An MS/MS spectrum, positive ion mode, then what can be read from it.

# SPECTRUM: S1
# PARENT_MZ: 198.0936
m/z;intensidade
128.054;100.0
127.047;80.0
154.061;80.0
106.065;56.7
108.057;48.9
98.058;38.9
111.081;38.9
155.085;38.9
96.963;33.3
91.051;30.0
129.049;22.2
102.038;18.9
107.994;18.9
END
By mass alone: 106.065 C7H8N+. RT = 773 s

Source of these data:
Sample origin: Microbacteriaceae
Mass spectrometer: micrOTOF-Q II
Run details: insecticidal activity class: C; material: bacterial culture extract; setting: marine, Antarctica; medium: A1 liquid medium; extract: ethyl acetate; method: C18 reverse phase, ESI positive, micrOTOF-Q II
Title: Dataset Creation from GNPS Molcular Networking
Keywords: Marine, Bacteria
